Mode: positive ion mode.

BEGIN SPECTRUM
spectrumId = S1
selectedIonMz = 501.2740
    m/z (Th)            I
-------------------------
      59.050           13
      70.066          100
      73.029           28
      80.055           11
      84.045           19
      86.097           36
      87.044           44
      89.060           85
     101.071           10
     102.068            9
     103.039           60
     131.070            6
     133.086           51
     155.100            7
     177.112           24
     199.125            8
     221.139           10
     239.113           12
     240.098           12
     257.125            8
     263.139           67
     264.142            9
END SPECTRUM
Low-mass fragments fit 131.070 C6H11O3+, 103.039 C4H7O3+, 101.071 C4H9N2O+, 89.060 C4H9O2+, 87.044 C4H7O2+, 86.097 C5H12N+, 84.045 C4H6NO+, 73.029 C3H5O2+, 70.066 C4H8N+, 59.050 C3H7O+. Often a marker: 89.060 (polyethylene glycol unit), 86.097 (leucine or isoleucine immonium), 84.045 (glutamate or glutamine fragment); isomers are possible. Tentative formulas, best first: C23H41N4O6S+, score 0.39. The spectrum may be mixed. It comes off at 8.8 min. CE 30.

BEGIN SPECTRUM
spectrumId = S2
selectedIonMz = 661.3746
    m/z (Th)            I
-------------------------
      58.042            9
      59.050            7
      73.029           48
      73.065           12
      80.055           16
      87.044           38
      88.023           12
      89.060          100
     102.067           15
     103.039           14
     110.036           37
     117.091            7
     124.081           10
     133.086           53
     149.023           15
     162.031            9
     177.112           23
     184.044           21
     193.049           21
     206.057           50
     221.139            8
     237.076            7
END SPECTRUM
Low-mass fragments fit 117.091 C6H13O2+, 103.039 C4H7O3+, 89.060 C4H9O2+, 87.044 C4H7O2+, 73.065 C4H9O+, 73.029 C3H5O2+, 59.050 C3H7O+. Often a marker: 89.060 (polyethylene glycol unit); isomers are possible. Tentative formulas, best first: C40H53O8+, score 0.33. It comes off at 12.0 min. CE 30.

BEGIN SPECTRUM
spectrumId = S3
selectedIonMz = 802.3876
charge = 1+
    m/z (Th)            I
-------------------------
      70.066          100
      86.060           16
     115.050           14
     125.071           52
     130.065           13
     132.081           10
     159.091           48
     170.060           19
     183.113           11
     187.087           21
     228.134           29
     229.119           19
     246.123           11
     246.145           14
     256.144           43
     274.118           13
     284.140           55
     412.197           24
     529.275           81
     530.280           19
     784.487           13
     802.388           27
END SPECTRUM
Ion C40H52N9O9+, likely [M+H]+ of C40H51N9O9; structure open. Confidence 0.89. It comes off at 9.3 min. CE 30.
Peaks:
  70.066 C4H8N+
  86.060 C4H8NO+
  115.050 C4H7N2O2+
  125.071 C6H9N2O+
  130.065 C9H8N+
  132.081 C9H10N+
  159.091 C10H11N2+
  170.060 C11H8NO+
  183.113 C9H15N2O2+
  187.087 C11H11N2O+
  228.134 C10H18N3O3+
  246.123 C13H16N3O2+
  246.145 C10H20N3O4+
  256.144 C15H18N3O+
  274.118 C14H16N3O3+
  284.140 C16H18N3O2+
  802.388 precursor
Chance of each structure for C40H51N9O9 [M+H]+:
  12% CC(C)C(NC(=O)C(CCC(N)=O)NC(=O)C(Cc1c[nH]c2ccccc12)NC(=O)C1CCCN1C(=O)C(Cc1c[nH]c2ccccc12)NC(=O)C(N)CO)C(=O)O (in silico)
  88% none of these

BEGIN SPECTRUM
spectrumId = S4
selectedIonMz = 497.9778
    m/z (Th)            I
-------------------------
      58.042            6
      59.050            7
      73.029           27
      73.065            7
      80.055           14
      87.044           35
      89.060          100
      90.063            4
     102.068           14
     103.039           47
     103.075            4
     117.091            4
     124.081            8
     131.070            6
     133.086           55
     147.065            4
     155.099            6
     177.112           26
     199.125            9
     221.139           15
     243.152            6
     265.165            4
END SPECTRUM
Low-mass fragments fit 131.070 C6H11O3+, 103.039 C4H7O3+, 89.060 C4H9O2+, 87.044 C4H7O2+, 73.065 C4H9O+, 73.029 C3H5O2+, 59.050 C3H7O+. Often a marker: 89.060 (polyethylene glycol unit); isomers are possible. The spectrum may be mixed. It comes off at 9.7 min. CE 30.

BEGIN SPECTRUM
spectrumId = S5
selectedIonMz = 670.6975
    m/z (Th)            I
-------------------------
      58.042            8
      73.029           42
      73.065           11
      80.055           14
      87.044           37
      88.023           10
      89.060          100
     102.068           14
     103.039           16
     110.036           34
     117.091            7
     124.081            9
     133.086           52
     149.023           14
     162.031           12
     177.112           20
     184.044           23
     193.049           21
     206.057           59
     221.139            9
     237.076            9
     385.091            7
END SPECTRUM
Low-mass fragments fit 117.091 C6H13O2+, 103.039 C4H7O3+, 89.060 C4H9O2+, 87.044 C4H7O2+, 73.065 C4H9O+, 73.029 C3H5O2+. Often a marker: 89.060 (polyethylene glycol unit); isomers are possible. The spectrum may be mixed. It comes off at 12.0 min. CE 30.

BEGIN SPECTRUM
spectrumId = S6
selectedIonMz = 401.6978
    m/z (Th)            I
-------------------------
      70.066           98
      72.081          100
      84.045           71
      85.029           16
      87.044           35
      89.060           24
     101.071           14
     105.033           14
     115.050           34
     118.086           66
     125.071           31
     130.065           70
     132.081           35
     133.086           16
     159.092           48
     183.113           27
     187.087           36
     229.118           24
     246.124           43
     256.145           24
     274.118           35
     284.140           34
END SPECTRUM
Low-mass fragments fit 159.092 C10H11N2+, 132.081 C9H10N+, 130.065 C9H8N+, 125.071 C6H9N2O+, 118.086 C5H12NO2+, 115.050 C4H7N2O2+, 101.071 C4H9N2O+, 89.060 C4H9O2+, 87.044 C4H7O2+, 85.029 C4H5O2+, 84.045 C4H6NO+, 72.081 C4H10N+, 70.066 C4H8N+. Often a marker: 159.092 (tryptophan immonium), 130.065 (indole methylene), 89.060 (polyethylene glycol unit); isomers are possible. It comes off at 9.2 min. CE 30.

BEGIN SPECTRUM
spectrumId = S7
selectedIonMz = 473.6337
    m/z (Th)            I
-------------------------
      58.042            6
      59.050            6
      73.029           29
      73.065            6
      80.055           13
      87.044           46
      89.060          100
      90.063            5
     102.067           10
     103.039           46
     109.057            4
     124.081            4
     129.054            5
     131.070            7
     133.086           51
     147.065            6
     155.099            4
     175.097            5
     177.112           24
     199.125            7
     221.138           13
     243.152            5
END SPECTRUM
Low-mass fragments fit 147.065 C6H11O4+, 131.070 C6H11O3+, 103.039 C4H7O3+, 89.060 C4H9O2+, 87.044 C4H7O2+, 73.065 C4H9O+, 73.029 C3H5O2+, 59.050 C3H7O+. Often a marker: 89.060 (polyethylene glycol unit); isomers are possible. The spectrum may be mixed. It comes off at 9.6 min. CE 30.

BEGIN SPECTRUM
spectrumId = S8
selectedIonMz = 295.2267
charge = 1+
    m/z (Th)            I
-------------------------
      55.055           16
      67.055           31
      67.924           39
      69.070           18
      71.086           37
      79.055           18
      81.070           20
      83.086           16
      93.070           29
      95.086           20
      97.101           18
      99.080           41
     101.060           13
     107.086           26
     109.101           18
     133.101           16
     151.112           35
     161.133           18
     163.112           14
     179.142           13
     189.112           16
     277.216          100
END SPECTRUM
Ion C18H31O3+, likely [M+H]+ of C18H30O3; structure open. Confidence 0.95. It comes off at 8.7 min. CE 30.
Peaks:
  55.055 C4H7+
  67.055 C5H7+
  69.070 C5H9+
  71.086 C5H11+
  79.055 C6H7+
  81.070 C6H9+
  83.086 C6H11+
  93.070 C7H9+
  95.086 C7H11+
  97.101 C7H13+
  99.080 C6H11O+
  101.060 C5H9O2+
  107.086 C8H11+
  109.101 C8H13+
  151.112 C10H15O+
  161.133 C12H17+
  163.112 C11H15O+
  179.142 C12H19O+
  277.216 C18H29O2+ (loss of H2O)

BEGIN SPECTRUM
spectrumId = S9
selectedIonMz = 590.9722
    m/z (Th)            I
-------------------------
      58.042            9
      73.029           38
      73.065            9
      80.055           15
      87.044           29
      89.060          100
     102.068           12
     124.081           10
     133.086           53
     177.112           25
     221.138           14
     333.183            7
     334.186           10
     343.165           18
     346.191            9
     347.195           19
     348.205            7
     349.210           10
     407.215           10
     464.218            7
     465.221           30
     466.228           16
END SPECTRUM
Low-mass fragments fit 89.060 C4H9O2+, 87.044 C4H7O2+, 73.065 C4H9O+, 73.029 C3H5O2+. Often a marker: 89.060 (polyethylene glycol unit); isomers are possible. The spectrum may be mixed. It comes off at 11.1 min. CE 30.

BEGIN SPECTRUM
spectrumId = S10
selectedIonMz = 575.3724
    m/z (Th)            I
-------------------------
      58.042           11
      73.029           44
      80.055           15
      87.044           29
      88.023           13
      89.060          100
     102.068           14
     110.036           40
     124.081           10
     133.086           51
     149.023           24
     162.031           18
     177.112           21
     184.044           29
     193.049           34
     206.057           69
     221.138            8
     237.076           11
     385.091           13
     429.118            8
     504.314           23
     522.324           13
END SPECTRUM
Best ion formula, uncertain: C29H55N2O7S+. This spectrum alone may not be enough to confirm it. Confidence 0.73. The spectrum may be mixed. It comes off at 11.9 min. CE 30.
Peaks:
  73.029 C3H5O2+
  87.044 C4H7O2+
  110.036 C6H6O2+•
  149.023 C8H5O3+
  162.031 C9H6O3+•
  184.044 C4H10NO7+
  193.049 C10H9O4+
  206.057 C11H10O4+•
  237.076 C12H13O5+
  504.314 C29H46NO4S+ (loss of H9NO3)
  522.324 C29H48NO5S+ (loss of 2 H2O + NH3)
Chance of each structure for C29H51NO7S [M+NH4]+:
  11% CC(CCCC(C)C1CCC2C3C(O)CC4CC(O)CCC4(C)C3CC(O)C12C)C(=O)NCCS(=O)(=O)O
  4% CC(CCCC(C)C1CCC2C3C(O)CC4CC(O)CC(O)C4(C)C3CCC12C)C(=O)NCCS(=O)(=O)O
  85% none of these

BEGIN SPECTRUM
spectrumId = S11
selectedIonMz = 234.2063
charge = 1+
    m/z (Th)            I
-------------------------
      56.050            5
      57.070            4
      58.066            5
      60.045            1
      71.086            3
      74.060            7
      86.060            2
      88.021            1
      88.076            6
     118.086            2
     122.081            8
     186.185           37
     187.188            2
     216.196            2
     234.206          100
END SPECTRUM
[M+H]+ of C12H27NO3; best candidate, uncertain: N,N-bis(2-hydroxyethyl)octan-1-amine oxide, CCCCCCCC[N+]([O-])(CCO)CCO. Likely class: Organonitrogen compounds. Confidence 0.53. It comes off at 8.9 min. CE 30.
Peaks:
  56.050 C3H6N+
  57.070 C4H9+
  58.066 C3H8N+
  71.086 C5H11+
  74.060 C3H8NO+
  86.060 C4H8NO+
  88.076 C4H10NO+
  118.086 C5H12NO2+
  122.081 C4H12NO3+
  186.185 C11H24NO+ (loss of CH4O2)
  216.196 C12H26NO2+ (loss of H2O)
  234.206 precursor
Chance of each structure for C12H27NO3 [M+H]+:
  53% N,N-bis(2-hydroxyethyl)octan-1-amine oxide, CCCCCCCC[N+]([O-])(CCO)CCO
  3% CCCCC(CC)C[N+]([O-])(CCO)CCO (in silico)
  44% none of these

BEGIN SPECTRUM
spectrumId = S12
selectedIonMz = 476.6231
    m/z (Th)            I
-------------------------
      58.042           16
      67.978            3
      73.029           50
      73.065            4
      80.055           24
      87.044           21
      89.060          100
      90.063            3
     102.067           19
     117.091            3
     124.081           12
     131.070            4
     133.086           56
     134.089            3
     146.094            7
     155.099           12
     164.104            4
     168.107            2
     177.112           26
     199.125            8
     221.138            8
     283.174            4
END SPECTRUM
Reads as multiply charged ion. Another ion of the same compound would help confirm this. Confidence 0.90. The spectrum may be mixed. It comes off at 9.6 min. CE 30.

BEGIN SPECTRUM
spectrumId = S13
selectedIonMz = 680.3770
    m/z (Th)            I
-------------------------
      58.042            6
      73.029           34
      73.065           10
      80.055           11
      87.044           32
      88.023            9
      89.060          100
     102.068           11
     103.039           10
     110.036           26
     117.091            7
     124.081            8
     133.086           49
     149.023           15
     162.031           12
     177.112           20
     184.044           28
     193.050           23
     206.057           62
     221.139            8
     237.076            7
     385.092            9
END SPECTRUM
Tentative formulas, best first: C32H59NO12P+, score 0.61; C37H55NNaO9+, score 0.13. Assuming C32H59NO12P+: main product ions: 237.076 C12H13O5+, 221.139 C10H21O5+, 206.057 C7H13NO4P+, 193.050 C10H9O4+, 184.044 C4H10NO7+, 177.112 C8H17O4+, 162.031 C5H9NO3P+, 149.023 C8H5O3+, 117.091 C6H13O2+, 103.039 C4H7O3+, 89.060 C4H9O2+, 87.044 C4H7O2+, 73.065 C4H9O+, 73.029 C3H5O2+. The spectrum may be mixed. It comes off at 11.9 min. CE 30.

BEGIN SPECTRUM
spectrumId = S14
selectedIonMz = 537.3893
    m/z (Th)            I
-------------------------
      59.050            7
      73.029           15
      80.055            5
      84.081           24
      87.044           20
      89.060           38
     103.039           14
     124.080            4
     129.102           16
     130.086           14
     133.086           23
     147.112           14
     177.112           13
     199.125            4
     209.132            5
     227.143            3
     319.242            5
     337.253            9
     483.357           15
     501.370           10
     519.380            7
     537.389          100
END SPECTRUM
Best ion formula, uncertain: C30H53N2O6+. This spectrum alone may not be enough to confirm it. Confidence 0.77. It comes off at 10.1 min. CE 30.
Peaks:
  59.050 C3H7O+
  73.029 C3H5O2+
  84.081 C5H10N+
  87.044 C4H7O2+
  103.039 C4H7O3+
  129.102 C6H13N2O+
  130.086 C6H12NO2+
  147.112 C6H15N2O2+
  209.132 C16H17+
  227.143 C16H19O+
  483.357 C30H47N2O3+ (loss of 3 H2O)
  501.370 C30H49N2O4+ (loss of 2 H2O)
  519.380 C30H51N2O5+ (loss of H2O)
  537.389 precursor

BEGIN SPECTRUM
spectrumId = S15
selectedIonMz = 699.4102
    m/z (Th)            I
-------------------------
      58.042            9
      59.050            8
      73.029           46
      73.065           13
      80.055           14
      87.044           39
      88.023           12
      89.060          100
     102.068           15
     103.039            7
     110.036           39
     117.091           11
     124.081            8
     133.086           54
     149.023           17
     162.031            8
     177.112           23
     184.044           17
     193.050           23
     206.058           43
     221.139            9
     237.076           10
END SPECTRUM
Tentative formulas, best first: C40H59O10+, score 0.65. Top candidate: [M+H]+ of C40H58O10. Assuming C40H59O10+: peaks explained: 237.076 C12H13O5+, 193.050 C10H9O4+, 149.023 C8H5O3+, 117.091 C6H13O2+, 103.039 C4H7O3+, 87.044 C4H7O2+, 73.065 C4H9O+, 73.029 C3H5O2+, 59.050 C3H7O+. It comes off at 12.0 min. CE 30.

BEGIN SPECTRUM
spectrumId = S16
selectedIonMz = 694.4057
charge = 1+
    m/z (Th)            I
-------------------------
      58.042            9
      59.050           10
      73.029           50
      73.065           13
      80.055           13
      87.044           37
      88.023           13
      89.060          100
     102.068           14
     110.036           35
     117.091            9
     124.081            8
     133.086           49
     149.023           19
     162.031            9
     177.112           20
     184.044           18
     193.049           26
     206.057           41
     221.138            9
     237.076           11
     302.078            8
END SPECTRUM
Low-mass fragments fit 117.091 C6H13O2+, 89.060 C4H9O2+, 87.044 C4H7O2+, 73.065 C4H9O+, 73.029 C3H5O2+, 59.050 C3H7O+. Often a marker: 89.060 (polyethylene glycol unit); isomers are possible. Tentative formulas, best first: C37H61NO9P+, score 0.11. The spectrum may be mixed. It comes off at 12.1 min. CE 30.

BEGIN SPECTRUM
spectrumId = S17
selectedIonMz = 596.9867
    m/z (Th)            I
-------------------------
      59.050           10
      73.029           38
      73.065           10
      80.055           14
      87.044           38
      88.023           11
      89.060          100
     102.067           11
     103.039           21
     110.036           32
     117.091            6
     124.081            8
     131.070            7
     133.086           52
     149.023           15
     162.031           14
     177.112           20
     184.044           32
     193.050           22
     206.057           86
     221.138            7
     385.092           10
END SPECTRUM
Low-mass fragments fit 131.070 C6H11O3+, 117.091 C6H13O2+, 103.039 C4H7O3+, 89.060 C4H9O2+, 87.044 C4H7O2+, 73.065 C4H9O+, 73.029 C3H5O2+, 59.050 C3H7O+. Often a marker: 89.060 (polyethylene glycol unit); isomers are possible. The spectrum may be mixed. It comes off at 12.0 min. CE 30.

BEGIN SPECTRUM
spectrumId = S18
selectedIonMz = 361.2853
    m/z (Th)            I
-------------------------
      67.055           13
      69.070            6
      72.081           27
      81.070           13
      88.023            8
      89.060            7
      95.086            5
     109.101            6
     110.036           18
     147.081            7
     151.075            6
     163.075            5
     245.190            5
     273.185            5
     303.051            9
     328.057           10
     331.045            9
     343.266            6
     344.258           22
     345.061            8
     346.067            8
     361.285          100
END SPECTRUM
Best ion formula, uncertain: C22H37N2O2+. Confidence 0.53. It comes off at 11.6 min. CE 30.
Peaks:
  67.055 C5H7+
  69.070 C5H9+
  72.081 C4H10N+
  81.070 C6H9+
  95.086 C7H11+
  109.101 C8H13+
  110.036 C6H6O2+•
  147.081 C10H11O+
  151.075 C9H11O2+
  163.075 C10H11O2+
  245.190 C17H25O+
  273.185 C18H25O2+ (loss of C4H12N2)
  344.258 C22H34NO2+ (loss of NH3)
  361.285 precursor

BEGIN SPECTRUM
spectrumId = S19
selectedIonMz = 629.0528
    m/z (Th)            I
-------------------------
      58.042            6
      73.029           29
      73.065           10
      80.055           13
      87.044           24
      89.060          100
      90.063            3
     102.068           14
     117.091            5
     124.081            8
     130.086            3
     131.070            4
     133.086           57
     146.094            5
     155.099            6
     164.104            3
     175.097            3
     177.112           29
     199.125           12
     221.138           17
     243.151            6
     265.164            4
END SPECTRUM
Low-mass fragments fit 117.091 C6H13O2+, 89.060 C4H9O2+, 87.044 C4H7O2+, 73.065 C4H9O+, 73.029 C3H5O2+. Often a marker: 89.060 (polyethylene glycol unit); isomers are possible. The spectrum may be mixed. It comes off at 10.2 min. CE 30.

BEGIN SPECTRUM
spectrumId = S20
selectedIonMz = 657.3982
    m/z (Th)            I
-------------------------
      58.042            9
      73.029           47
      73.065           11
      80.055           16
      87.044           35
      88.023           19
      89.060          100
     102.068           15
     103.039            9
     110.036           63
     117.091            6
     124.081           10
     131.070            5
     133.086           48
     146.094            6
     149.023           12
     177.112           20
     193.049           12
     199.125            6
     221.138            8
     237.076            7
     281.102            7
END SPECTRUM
Low-mass fragments fit 131.070 C6H11O3+, 117.091 C6H13O2+, 103.039 C4H7O3+, 89.060 C4H9O2+, 87.044 C4H7O2+, 73.065 C4H9O+, 73.029 C3H5O2+. Often a marker: 89.060 (polyethylene glycol unit); isomers are possible. Tentative formulas, best first: C38H57O9+, score 0.22; C31H62O12P+, score 0.09. The spectrum may be mixed. It comes off at 11.7 min. CE 30.

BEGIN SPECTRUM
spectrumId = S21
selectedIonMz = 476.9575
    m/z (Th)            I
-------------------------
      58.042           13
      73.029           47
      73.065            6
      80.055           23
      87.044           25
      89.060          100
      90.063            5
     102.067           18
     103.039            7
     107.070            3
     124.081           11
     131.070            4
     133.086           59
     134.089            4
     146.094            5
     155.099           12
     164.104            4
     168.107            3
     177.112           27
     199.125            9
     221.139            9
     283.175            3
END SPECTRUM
Low-mass fragments fit 103.039 C4H7O3+, 89.060 C4H9O2+, 87.044 C4H7O2+, 73.065 C4H9O+, 73.029 C3H5O2+. Often a marker: 89.060 (polyethylene glycol unit); isomers are possible. The spectrum may be mixed. It comes off at 9.6 min. CE 30.

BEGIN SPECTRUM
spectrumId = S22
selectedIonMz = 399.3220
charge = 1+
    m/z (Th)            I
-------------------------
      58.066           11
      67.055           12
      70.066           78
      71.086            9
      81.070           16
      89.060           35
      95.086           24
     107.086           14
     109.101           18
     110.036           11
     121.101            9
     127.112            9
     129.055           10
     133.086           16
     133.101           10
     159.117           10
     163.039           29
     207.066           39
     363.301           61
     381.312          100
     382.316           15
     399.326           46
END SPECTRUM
Ion C22H43N2O4+, likely [M+H]+ of C22H42N2O4; structure open. Confidence 0.87. It comes off at 11.5 min. CE 30.
Peaks:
  58.066 C3H8N+
  67.055 C5H7+
  70.066 C4H8N+
  71.086 C5H11+
  81.070 C6H9+
  95.086 C7H11+
  107.086 C8H11+
  109.101 C8H13+
  110.036 C6H6O2+•
  121.101 C9H13+
  127.112 C8H15O+
  129.055 C6H9O3+
  159.117 C12H15+
  163.039 C9H7O3+
  363.301 C22H39N2O2+ (loss of 2 H2O)
  381.312 C22H41N2O3+ (loss of H2O)
  399.326 precursor

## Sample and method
Mass spectrometer: Thermo Scientific Q Exactive Plus
